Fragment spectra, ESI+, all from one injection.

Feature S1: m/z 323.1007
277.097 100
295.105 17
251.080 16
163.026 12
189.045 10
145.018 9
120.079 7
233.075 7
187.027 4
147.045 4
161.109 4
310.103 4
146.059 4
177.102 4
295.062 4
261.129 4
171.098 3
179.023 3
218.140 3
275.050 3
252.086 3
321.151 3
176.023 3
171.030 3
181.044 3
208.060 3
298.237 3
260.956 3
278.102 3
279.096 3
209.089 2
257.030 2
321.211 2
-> Precursor loses CO to 295.105. Ion formula probably C18H15N2O4+. This scan alone may not settle the call. (p = 0.66). Retention time: 105 s.

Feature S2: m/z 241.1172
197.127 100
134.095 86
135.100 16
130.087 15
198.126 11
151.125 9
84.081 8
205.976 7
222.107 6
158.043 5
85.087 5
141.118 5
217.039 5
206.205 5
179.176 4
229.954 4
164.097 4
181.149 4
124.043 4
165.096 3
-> Precursor loses CO2 to 197.127. C11H17N2O4+; most likely C11H16N2O4 as [M+H]+. No structure assigned. Likely class: Carboxylic acids and derivatives. This scan alone may not settle the call. (p = 0.83). Retention time: 118 s.
Structure candidates for C11H16N2O4 [M+H]+, most likely first: NC(CCCCn1cccc1C(=O)O)C(=O)O (in silico) (11%) | something else (89%)

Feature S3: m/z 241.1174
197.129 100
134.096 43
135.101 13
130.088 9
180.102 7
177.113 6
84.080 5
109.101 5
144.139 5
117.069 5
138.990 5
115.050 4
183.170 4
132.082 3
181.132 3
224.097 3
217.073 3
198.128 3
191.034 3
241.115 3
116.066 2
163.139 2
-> Ion formula probably C11H17N2O4+. This scan alone may not settle the call. Retention time: 118 s.

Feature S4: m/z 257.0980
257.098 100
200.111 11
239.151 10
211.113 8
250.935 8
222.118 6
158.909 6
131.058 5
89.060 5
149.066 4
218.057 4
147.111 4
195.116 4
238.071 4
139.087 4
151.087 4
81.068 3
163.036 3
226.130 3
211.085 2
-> By mass alone: 89.060 C4H9O2+. Retention time: 124 s.

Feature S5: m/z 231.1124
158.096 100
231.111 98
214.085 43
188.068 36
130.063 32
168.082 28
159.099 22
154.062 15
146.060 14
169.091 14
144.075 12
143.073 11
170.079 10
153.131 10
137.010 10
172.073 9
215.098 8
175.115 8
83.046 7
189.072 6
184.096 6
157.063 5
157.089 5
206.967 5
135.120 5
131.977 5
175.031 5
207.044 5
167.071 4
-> Precursor loses NH3 to 214.085. By mass alone: 158.096 C11H12N+. Retention time: 126 s.

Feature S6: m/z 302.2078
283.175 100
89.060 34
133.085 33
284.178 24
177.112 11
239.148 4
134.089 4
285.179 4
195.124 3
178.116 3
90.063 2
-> Reads as magnesium adduct ion (MgC16H31O2Na+). (p = 0.53). Retention time: 126 s.

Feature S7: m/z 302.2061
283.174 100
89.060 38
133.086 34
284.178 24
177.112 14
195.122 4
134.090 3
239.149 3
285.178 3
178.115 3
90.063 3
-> Reads as magnesium adduct ion (MgC16H31O2Na+). (p = 0.53). Retention time: 127 s.

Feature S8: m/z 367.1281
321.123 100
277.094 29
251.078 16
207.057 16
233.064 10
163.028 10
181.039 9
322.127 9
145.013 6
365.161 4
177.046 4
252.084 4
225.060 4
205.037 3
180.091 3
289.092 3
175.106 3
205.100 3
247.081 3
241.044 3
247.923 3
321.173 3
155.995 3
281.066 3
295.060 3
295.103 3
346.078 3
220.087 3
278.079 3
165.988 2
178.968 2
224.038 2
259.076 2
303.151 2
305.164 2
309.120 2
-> Precursor loses CH2O2 to 321.123. Ion formula probably C20H19N2O5+. This scan alone may not settle the call. (p = 0.82). Retention time: 127 s.

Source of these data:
Species: Homo sapiens
Mass spectrometer: maXis impact HD
Extract: 90% ethanol-water
Material: stool (fecal swab)
Method: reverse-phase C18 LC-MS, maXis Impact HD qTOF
Project: American Gut Phase 1 - Metabolomics
Repository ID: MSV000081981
